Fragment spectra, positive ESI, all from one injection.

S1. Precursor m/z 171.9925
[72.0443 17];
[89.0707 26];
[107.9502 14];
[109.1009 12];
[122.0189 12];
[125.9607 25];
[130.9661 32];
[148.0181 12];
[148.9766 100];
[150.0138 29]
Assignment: Reads as inorganic or metal-containing ion. Confidence 0.80. Elutes at 2.3 min.

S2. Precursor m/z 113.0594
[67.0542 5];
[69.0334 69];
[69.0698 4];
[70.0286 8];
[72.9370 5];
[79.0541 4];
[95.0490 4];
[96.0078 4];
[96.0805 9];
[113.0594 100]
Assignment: [M+H-H2O]+ of C6H10O3; best candidate, uncertain: (Hydroxyethyl)methacrylate, C=C(C)C(=O)OCCO. Confidence 0.66. Elutes at 2.3 min.
Peak assignments: 67.0542 C5H7+ (CH2O2 lost); 69.0334 C4H5O+ (C2H4O lost); 69.0698 C5H9+ (CO2 lost); 95.0490 C6H7O+ (H2O lost); 113.0594 C6H9O2+ precursor
Ranked candidates for C6H10O3 [M+H-H2O]+: (Hydroxyethyl)methacrylate, C=C(C)C(=O)OCCO: 0.66; none of these: 0.34

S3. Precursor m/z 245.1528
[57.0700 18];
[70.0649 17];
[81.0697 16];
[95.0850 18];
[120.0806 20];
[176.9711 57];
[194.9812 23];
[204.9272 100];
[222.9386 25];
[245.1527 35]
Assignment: Fragments with one fitting formula: 95.0850 C7H11+, 81.0697 C6H9+, 70.0649 C4H8N+, 57.0700 C4H9+. Often a marker: 70.0649 (proline immonium); isomers are possible. No confident formula. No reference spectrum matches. Elutes at 2.2 min.

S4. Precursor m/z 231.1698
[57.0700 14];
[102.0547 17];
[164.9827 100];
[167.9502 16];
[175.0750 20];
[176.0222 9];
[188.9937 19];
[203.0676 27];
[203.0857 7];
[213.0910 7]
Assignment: Ion formula probably C11H23N2O3+. This scan alone may not settle the call. Elutes at 2.3 min.

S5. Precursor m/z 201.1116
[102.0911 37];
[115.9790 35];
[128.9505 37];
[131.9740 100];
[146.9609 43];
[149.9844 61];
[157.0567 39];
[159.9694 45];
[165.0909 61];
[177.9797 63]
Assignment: Composition C10H17O4+; not identified further. This scan alone may not settle the call. Much of the strong signal is not assigned to this ion. Elutes at 2.3 min.

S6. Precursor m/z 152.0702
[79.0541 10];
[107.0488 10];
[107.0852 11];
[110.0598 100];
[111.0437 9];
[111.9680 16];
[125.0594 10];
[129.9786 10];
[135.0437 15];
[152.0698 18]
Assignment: Ion C8H10NO2+, likely [M+H]+ of C8H9NO2; structure open. Confidence 0.89. Elutes at 2.3 min.
Peak assignments: 79.0541 C6H7+ (C2H3NO2 lost); 107.0488 C7H7O+ (CH3NO lost); 110.0598 C6H8NO+ (C2H2O lost); 111.0437 C6H7O2+ (C2H3N lost); 125.0594 C7H9O2+ (HCN lost); 135.0437 C8H7O2+ (NH3 lost); 152.0698 C8H10NO2+ precursor
Ranked candidates for C8H9NO2 [M+H]+: Acetaminophen, CC(=O)Nc1ccc(O)cc1: 0.25; 3-Acetamidophenol, CC(=O)Nc1cccc(O)c1: 0.04; none of these: 0.71

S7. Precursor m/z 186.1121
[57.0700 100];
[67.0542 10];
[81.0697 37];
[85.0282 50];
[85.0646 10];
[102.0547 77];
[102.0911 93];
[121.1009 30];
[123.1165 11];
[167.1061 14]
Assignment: Ion C9H16NO3+, likely [M+H]+ of C9H15NO3; structure open. Confidence 0.83. Elutes at 2.3 min.
Peak assignments: 57.0700 C4H9+; 67.0542 C5H7+; 81.0697 C6H9+; 85.0282 C4H5O2+; 85.0646 C5H9O+; 102.0547 C4H8NO2+ (C5H8O lost); 102.0911 C5H12NO+ (C4H4O2 lost)
Ranked candidates for C9H15NO3 [M+H]+: CC(=O)CC(=O)NC(=O)CC(C)C (in silico): 0.07; 2-methyl-N-(3-oxobutanoyl)butanamide, CCC(C)C(=O)NC(=O)CC(C)=O: 0.06; N-(3-oxobutanoyl)pentanamide, CCCCC(=O)NC(=O)CC(C)=O: 0.04; none of these: 0.83

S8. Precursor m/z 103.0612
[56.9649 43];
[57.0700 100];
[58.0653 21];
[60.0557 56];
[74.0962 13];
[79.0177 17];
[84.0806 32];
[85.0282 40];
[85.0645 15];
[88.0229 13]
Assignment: Composition C2H7N4O+; not identified further. Elutes at 2.3 min.

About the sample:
MS platform: Q Exactive
Method: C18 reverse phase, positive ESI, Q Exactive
Run type: blank
Project: Chemical and Genetic Fungal Diversity
Keywords: LCMS, ALTERNARIA
MassIVE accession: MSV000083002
